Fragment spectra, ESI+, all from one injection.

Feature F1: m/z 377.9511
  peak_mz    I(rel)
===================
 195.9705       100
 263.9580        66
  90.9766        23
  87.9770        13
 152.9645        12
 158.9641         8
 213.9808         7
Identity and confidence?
Likely inorganic or metal-containing ion. RT = 41 s

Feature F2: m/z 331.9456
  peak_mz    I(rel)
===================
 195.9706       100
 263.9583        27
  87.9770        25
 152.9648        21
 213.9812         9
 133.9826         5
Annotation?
Likely inorganic or metal-containing ion. RT = 41 s

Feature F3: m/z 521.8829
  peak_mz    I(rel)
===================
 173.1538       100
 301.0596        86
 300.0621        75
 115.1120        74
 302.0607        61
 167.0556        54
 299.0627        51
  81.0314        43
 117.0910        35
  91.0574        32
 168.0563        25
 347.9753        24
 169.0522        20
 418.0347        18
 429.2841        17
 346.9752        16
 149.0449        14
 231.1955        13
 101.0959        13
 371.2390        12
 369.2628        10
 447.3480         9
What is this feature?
Fragments with one fitting formula: 173.1538 C10H21O2+, 149.0449 C5H9O5+, 117.0910 C6H13O2+, 115.1120 C7H15O+, 101.0959 C6H13O+. No confident formula. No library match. RT = 731 s

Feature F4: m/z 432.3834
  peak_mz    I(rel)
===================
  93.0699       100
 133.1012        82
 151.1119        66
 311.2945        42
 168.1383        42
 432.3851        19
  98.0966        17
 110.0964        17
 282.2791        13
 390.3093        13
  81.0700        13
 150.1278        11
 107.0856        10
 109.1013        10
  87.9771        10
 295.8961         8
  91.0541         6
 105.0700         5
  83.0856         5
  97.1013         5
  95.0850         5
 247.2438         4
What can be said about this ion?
Likely formula C28H49NO2 ([M+H]+, ion C28H50NO2+). RT = 708 s.
Assigned peaks: 81.0700: C6H9+; 83.0856: C6H11+; 91.0541: C7H7+; 93.0699: C7H9+; 95.0850: C7H11+; 97.1013: C7H13+; 98.0966: C6H12N+; 105.0700: C8H9+; 107.0856: C8H11+; 109.1013: C8H13+; 110.0964: C7H12N+; 133.1012: C10H13+; 150.1278: C10H16N+; 151.1119: C10H15O+; 168.1383: C10H18NO+; 282.2791: C18H36NO+; 311.2945: C20H39O2+; 432.3851: C28H50NO2+ (precursor)

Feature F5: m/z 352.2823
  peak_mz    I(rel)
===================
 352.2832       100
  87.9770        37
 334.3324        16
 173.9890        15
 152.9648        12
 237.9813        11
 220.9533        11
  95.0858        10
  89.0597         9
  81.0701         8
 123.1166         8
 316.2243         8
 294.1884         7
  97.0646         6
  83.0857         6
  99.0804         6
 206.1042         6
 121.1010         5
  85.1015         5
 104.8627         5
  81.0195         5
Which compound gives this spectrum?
Best ion formula, uncertain: C19H39NNaO3+. Another ion of the same compound would help confirm this. RT = 615 s

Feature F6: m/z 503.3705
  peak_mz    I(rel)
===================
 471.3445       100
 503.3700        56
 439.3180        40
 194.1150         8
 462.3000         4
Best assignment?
Best ion formula, uncertain: C29H52NaO5+. Another ion of the same compound would help confirm this. RT = 704 s.
Assigned peaks: 471.3445: C28H48NaO4+ (loss of CH4O); 503.3700: C29H52NaO5+ (precursor)

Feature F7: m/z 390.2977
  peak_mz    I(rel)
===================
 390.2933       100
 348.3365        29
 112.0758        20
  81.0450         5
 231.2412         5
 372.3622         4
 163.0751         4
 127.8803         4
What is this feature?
Fragments with one fitting formula: 112.0758 C6H10NO+, 81.0450 C4H5N2+. No confident formula. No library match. RT = 707 s

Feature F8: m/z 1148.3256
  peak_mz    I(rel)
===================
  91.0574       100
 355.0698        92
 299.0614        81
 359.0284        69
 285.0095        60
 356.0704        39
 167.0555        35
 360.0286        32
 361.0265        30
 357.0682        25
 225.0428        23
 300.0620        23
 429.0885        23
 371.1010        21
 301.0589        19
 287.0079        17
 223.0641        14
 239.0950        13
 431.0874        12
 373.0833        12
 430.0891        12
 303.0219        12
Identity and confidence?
Likely siloxane background ion. RT = 728 s

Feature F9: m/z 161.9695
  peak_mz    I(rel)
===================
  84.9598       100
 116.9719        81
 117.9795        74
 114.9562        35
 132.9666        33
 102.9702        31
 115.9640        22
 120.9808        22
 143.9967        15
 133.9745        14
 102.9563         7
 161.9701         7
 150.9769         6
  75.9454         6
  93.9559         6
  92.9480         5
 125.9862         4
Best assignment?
Likely inorganic or metal-containing ion. RT = 36 s

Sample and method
Source given for the study: environmental samples
MS platform: Q Exactive
Preparation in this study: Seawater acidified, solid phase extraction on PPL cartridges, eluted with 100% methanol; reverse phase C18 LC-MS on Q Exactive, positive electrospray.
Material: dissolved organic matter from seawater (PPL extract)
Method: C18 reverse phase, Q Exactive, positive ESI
Extract: solid phase extraction (PPL), methanol
Dataset: Lab ETNP 2017 and 2018
